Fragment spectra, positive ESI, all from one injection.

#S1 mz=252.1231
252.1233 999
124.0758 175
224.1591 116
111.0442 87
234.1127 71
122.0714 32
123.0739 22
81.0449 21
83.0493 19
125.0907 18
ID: Ion C13H18NO4+, likely [M+H]+ of C13H17NO4; structure open. (p = 0.76). Retention 0.7 min.
Assigned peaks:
- 83.0493: C5H7O+ loss of C8H11NO3
- 111.0442: C6H7O2+ loss of C7H11NO2
- 124.0758: C7H10NO+ loss of C6H8O3
- 234.1127: C13H16NO3+ loss of H2O
- 252.1233: C13H18NO4+ precursor

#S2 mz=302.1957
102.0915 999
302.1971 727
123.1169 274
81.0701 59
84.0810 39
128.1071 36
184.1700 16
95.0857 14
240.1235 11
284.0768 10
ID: Tentatively CC1(C)CC(OC(=O)CCC(=O)O)CC(C)(C)N1CCO or a related isomer (C15H27NO5, [M+H]+). (p = 0.52). Retention 0.7 min.
Assigned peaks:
- 81.0701: C6H9+
- 102.0915: C5H12NO+
- 123.1169: C9H15+ loss of C6H13NO5
- 302.1971: C15H28NO5+ precursor
Structure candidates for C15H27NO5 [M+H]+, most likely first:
- CC1(C)CC(OC(=O)CCC(=O)O)CC(C)(C)N1CCO 0.38
- CC1(C)CC(O)CC(C)(C)N1CCOC(=O)CCC(=O)O 0.05
- CCON1C(C)(C)CC(OC(=O)CCC(=O)O)CC1(C)C 0.04
- CC(O)N1C(C)(C)CC(OC(=O)CCC(=O)O)CC1(C)C 0.03
- something else 0.50

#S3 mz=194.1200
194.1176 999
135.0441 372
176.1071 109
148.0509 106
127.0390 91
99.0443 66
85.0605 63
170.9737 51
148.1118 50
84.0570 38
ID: Ion C11H16NO2+, likely [M+H]+ of C11H15NO2; structure open. (p = 0.85). Retention 0.7 min.
Assigned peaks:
- 99.0443: C5H7O2+ loss of C6H9N
- 135.0441: C8H7O2+ loss of C3H9N
- 148.1118: C10H14N+ loss of CH2O2
- 176.1071: C11H14NO+ loss of H2O
- 194.1176: C11H16NO2+ precursor

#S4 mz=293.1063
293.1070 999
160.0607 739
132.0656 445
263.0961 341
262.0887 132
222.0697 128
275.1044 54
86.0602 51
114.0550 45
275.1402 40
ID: Losses from the precursor: CH2O to 263.0961. By mass alone: 114.0550 C5H8NO2+, 86.0602 C4H8NO+. Formula: undetermined. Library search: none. Retention 0.7 min.

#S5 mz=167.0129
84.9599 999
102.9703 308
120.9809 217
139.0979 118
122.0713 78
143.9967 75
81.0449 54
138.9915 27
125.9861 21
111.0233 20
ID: Likely inorganic or metal-containing ion. (p = 0.80). Retention 0.8 min.

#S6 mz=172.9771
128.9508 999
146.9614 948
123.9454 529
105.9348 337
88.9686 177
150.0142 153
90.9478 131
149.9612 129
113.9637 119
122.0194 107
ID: Likely inorganic or metal-containing ion. (p = 0.80). Retention 0.8 min.

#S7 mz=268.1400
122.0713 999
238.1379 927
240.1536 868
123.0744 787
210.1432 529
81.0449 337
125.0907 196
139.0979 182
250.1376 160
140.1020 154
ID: Losses from the precursor: C5H7NO3 to 139.0979. By mass alone: 139.0979 C6H11N4+, 122.0713 C6H8N3+, 81.0449 C4H5N2+. Formula: undetermined. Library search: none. Retention 0.9 min.

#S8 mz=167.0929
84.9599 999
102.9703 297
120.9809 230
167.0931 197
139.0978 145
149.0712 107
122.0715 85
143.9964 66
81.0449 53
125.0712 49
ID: Best ion formula, uncertain: C7H11N4O+. Some main peaks are unassigned, so the spectrum may be mixed. Retention 0.9 min.

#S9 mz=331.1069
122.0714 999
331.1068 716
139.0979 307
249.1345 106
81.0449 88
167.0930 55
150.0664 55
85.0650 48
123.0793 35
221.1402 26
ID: Best ion formula, uncertain: C12H19N4O5S+. (p = 0.69). Retention 0.9 min.
Assigned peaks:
- 81.0449: C4H5N2+
- 85.0650: C5H9O+
- 122.0714: C6H8N3+
- 139.0979: C6H11N4+ loss of C6H8O5S
- 150.0664: C7H8N3O+ loss of C5H11NO4S
- 167.0930: C7H11N4O+ loss of C5H8O4S
- 249.1345: C12H17N4O2+ loss of H2O3S
- 331.1068: C12H19N4O5S+ precursor
Structure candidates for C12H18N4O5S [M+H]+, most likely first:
- CC(=C(CCO)S(=O)(=O)O)N(C=O)Cc1cnc(C)nc1N 0.13
- something else 0.87

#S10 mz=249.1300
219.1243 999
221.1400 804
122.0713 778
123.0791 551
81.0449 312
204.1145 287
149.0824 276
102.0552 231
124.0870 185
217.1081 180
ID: Formula: undetermined. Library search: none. Retention 0.9 min.

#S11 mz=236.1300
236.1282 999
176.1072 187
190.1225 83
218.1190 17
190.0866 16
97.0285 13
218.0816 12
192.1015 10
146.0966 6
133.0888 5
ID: Ion C13H18NO3+, likely [M+H]+ of C13H17NO3; structure open. (p = 0.89). Retention 0.9 min.
Assigned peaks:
- 97.0285: C5H5O2+ loss of C8H13NO
- 176.1072: C11H14NO+ loss of C2H4O2
- 190.0866: C11H12NO2+ loss of C2H6O
- 190.1225: C12H16NO+ loss of CH2O2
- 192.1015: C11H14NO2+ loss of C2H4O
- 236.1282: C13H18NO3+ precursor

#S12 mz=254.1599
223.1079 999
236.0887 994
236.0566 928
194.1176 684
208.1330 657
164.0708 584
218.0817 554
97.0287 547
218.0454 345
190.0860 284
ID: Formula: undetermined. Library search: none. Retention 0.9 min.

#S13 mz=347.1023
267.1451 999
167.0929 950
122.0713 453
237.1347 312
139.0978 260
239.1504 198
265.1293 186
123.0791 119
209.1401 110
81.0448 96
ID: Losses from the precursor: SO3 to 267.1451. By mass alone: 167.0929 C7H11N4O+, 139.0978 C6H11N4+, 122.0713 C6H8N3+, 81.0448 C4H5N2+. Formula candidates: C12H19N4O6S+ 0.22. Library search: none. Retention 0.9 min.

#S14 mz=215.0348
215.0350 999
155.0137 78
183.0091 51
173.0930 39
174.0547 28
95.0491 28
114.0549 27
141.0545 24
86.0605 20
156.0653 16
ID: Ion C7H12NaO4S+, likely [M+Na]+ of C7H12O4S; structure open. Retention 1.0 min.

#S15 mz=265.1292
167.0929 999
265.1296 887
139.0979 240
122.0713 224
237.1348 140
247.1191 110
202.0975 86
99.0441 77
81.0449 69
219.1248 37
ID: Ion C12H17N4O3+, likely [M+H]+ of C12H16N4O3; structure open. (p = 0.76). Retention 1.0 min.
Assigned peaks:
- 81.0449: C4H5N2+ loss of C8H12N2O3
- 99.0441: C5H7O2+ loss of C7H10N4O
- 122.0713: C6H8N3+ loss of C6H9NO3
- 139.0979: C6H11N4+ loss of C6H6O3
- 167.0929: C7H11N4O+ loss of C5H6O2
- 202.0975: C11H12N3O+ loss of CH5NO2
- 237.1348: C11H17N4O2+ loss of CO
- 247.1191: C12H15N4O2+ loss of H2O
- 265.1296: C12H17N4O3+ precursor

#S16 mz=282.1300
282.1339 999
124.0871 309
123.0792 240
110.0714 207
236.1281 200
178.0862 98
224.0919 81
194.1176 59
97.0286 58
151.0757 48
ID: By mass alone: 97.0286 C5H5O2+. Formula: undetermined. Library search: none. Retention 1.0 min.

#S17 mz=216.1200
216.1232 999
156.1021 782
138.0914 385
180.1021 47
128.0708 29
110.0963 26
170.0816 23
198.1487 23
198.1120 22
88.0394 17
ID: Formula: undetermined. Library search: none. Retention 1.0 min.

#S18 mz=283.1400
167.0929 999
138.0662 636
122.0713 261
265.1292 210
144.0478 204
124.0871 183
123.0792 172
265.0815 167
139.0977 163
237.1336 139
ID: Losses from the precursor: H2O to 265.1292, CH2O2 to 237.1336. Formula candidates: C12H19N4O4+ 0.88. If right, neutral C12H18N4O4, [M+H]+. If C12H19N4O4+: fragment formulas: 265.1292 C12H17N4O3+, 167.0929 C7H11N4O+, 139.0977 C6H11N4+, 138.0662 C6H8N3O+, 124.0871 C6H10N3+, 122.0713 C6H8N3+. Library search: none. Retention 1.0 min.

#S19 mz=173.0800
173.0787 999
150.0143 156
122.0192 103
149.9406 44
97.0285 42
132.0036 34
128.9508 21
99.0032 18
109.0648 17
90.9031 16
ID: Losses from the precursor: CH2O2 + H2O to 109.0648. By mass alone: 109.0648 C7H9O+, 97.0285 C5H5O2+. Formula: undetermined. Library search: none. Retention 1.0 min.

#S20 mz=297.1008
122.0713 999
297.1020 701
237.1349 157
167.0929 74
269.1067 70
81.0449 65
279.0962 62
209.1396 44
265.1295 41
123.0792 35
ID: Best ion formula, uncertain: C12H17N4O3S+. A better scan would help confirm this. (p = 0.71). Retention 1.0 min.
Assigned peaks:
- 81.0449: C4H5N2+
- 122.0713: C6H8N3+ loss of C6H9NO3S
- 167.0929: C7H11N4O+ loss of C5H6O2S
- 209.1396: C10H17N4O+ loss of C2O2S
- 237.1349: C11H17N4O2+ loss of COS
- 265.1295: C12H17N4O3+ loss of S
- 269.1067: C11H17N4O2S+ loss of CO
- 297.1020: C12H17N4O3S+ precursor

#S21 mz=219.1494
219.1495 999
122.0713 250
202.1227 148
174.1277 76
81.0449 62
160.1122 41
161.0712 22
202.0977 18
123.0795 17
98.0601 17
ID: Ion formula C13H19N2O+; adduct and structure open. (p = 0.96). Retention 1.0 min.
Assigned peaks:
- 81.0449: C4H5N2+ loss of C9H14O
- 98.0601: C5H8NO+ loss of C8H11N
- 160.1122: C11H14N+ loss of C2H5NO
- 161.0712: C9H9N2O+ loss of C4H10
- 174.1277: C12H16N+ loss of CH3NO
- 202.1227: C13H16NO+ loss of NH3
- 219.1495: C13H19N2O+ precursor

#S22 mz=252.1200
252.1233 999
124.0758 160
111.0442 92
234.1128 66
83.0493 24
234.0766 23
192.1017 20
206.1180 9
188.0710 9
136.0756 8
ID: By mass alone: 124.0758 C7H10NO+, 111.0442 C6H7O2+, 83.0493 C5H7O+. Formula: undetermined. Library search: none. Retention 1.1 min.

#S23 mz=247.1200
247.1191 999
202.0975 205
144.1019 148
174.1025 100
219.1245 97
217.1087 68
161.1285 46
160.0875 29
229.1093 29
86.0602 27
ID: Ion C12H15N4O2+, likely [M+H]+ of C12H14N4O2; structure open. (p = 0.82). Retention 1.1 min.
Assigned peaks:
- 86.0602: C4H8NO+ loss of C8H7N3O
- 160.0875: C9H10N3+ loss of C3H5NO2
- 174.1025: C10H12N3+ loss of C2H3NO2
- 202.0975: C11H12N3O+ loss of CH3NO
- 217.1087: C11H13N4O+ loss of CH2O
- 219.1245: C11H15N4O+ loss of CO
- 229.1093: C12H13N4O+ loss of H2O
- 247.1191: C12H15N4O2+ precursor

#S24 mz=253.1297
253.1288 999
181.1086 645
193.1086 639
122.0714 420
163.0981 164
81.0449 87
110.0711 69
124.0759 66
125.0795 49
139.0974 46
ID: Losses from the precursor: C2H4O2 to 193.1086. Formula candidates: C11H17N4O3+ 0.64. If right, neutral C11H16N4O3, [M+H]+. If C11H17N4O3+: fragment formulas: 193.1086 C9H13N4O+, 181.1086 C8H13N4O+, 163.0981 C8H11N4+, 139.0974 C6H11N4+, 122.0714 C6H8N3+, 110.0711 C5H8N3+, 81.0449 C4H5N2+. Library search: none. Retention 1.1 min.

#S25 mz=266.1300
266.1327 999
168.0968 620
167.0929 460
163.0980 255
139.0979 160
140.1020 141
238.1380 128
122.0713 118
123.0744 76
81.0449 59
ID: By mass alone: 122.0713 C6H8N3+, 81.0449 C4H5N2+. Formula: undetermined. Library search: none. Retention 1.1 min.

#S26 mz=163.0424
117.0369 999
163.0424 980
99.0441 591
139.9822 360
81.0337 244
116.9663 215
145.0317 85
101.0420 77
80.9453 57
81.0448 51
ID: Best ion formula, uncertain: C6H11O3S+. (p = 0.52). Retention 1.2 min.
Assigned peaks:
- 81.0337: C5H5O+ loss of CH6O2S
- 99.0441: C5H7O2+ loss of CH4OS
- 101.0420: C5H9S+ loss of CH2O3
- 117.0369: C5H9OS+ loss of CH2O2
- 145.0317: C6H9O2S+ loss of H2O
- 163.0424: C6H11O3S+ precursor
Structure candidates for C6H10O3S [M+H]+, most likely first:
- C[S+]([O-])CCC=CC(=O)O (in silico) 0.17
- something else 0.83

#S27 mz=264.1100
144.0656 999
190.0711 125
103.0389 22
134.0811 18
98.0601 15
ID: By mass alone: 144.0656 C6H10NO3+. Formula: undetermined. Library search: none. Retention 1.2 min.

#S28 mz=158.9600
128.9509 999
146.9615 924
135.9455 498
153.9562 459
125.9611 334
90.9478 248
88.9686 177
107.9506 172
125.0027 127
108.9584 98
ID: Likely inorganic or metal-containing ion. (p = 0.80). Retention 1.4 min.

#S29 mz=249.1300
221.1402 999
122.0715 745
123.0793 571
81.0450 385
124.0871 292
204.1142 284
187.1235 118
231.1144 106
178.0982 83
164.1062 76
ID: Formula: undetermined. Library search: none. Retention 1.6 min.

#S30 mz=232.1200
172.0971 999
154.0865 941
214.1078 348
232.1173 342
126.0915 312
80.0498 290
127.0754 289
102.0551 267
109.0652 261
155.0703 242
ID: Ion C10H18NO5+, likely [M+H]+ of C10H17NO5; structure open. (p = 0.76). Retention 1.6 min.
Assigned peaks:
- 80.0498: C5H6N+ loss of C5H12O5
- 102.0551: C4H8NO2+ loss of C6H10O3
- 109.0652: C7H9O+ loss of C3H9NO4
- 126.0915: C7H12NO+ loss of C3H6O4
- 127.0754: C7H11O2+ loss of C3H7NO3
- 154.0865: C8H12NO2+ loss of C2H6O3
- 155.0703: C8H11O3+ loss of C2H7NO2
- 172.0971: C8H14NO3+ loss of C2H4O2
- 214.1078: C10H16NO4+ loss of H2O
- 232.1173: C10H18NO5+ precursor

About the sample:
Source: Pseudo-nitzschia subpacifica
Mass spectrometer: Q-Exactive
Study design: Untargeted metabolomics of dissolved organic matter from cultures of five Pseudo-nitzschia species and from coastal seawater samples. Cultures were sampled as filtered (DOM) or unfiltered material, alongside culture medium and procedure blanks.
Material: culture dissolved organic matter
Extract: filtered (DOM)
Data set: Pseudonitzschia Metabolomes
Repository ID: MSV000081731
